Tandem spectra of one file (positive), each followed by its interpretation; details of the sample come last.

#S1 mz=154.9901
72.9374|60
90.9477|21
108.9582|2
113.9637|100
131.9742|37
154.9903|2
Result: Reads as inorganic or metal-containing ion. Observed at 7.4 min.

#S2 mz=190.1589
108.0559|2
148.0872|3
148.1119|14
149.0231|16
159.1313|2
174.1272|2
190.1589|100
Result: Composition C13H20N+; not identified further. Observed at 7.4 min.

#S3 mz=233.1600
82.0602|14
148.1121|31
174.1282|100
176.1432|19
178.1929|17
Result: No confident match or formula. Observed at 7.4 min.

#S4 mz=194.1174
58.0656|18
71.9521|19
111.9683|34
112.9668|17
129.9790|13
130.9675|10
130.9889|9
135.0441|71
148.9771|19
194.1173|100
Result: Likely formula C11H16NO2 ([M]+, ion C11H16NO2+). Observed at 7.4 min.

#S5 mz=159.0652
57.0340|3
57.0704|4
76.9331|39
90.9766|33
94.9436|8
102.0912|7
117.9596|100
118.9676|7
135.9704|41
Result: Reads as inorganic or metal-containing ion. Observed at 7.5 min.

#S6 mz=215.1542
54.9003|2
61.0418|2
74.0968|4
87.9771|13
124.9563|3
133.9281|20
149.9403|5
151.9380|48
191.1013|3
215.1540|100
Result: Reads as inorganic or metal-containing ion. Observed at 7.5 min.

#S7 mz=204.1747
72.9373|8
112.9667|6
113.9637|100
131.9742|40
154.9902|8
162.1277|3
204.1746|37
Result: Ion formula probably C14H22N+. Another ion of the same compound would help confirm this. Much of the strong signal is not assigned to this ion. Observed at 7.5 min.

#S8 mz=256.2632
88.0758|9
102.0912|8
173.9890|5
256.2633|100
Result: [M+H]+ of C16H33NO; a weak lead is Palmitamide, CCCCCCCCCCCCCCCC(N)=O or something close to it. Observed at 7.6 min.
Peak formulas, by exact mass: 88.0758 C4H10NO+ | 102.0912 C5H12NO+ | 256.2633 precursor
Structure candidates for C16H33NO [M+H]+, most likely first: 0.34 Palmitamide, CCCCCCCCCCCCCCCC(N)=O | 0.06 N-(12-methyltridecyl)acetamide, CC(=O)NCCCCCCCCCCCC(C)C | 0.04 N-tetradecylacetamide, CCCCCCCCCCCCCCNC(C)=O | 0.56 something else

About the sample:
Organism or sample type: Rattus
MS platform: Q Exactive
Preparation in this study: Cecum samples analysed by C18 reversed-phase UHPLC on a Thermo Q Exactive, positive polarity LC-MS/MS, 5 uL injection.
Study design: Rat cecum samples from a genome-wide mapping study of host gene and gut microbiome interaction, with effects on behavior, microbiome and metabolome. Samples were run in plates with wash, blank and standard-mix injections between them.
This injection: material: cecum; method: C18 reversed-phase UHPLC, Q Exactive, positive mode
Study: SEED - Rat Cecum
Keywords: SEED, CMI, rat, cecum
Accession: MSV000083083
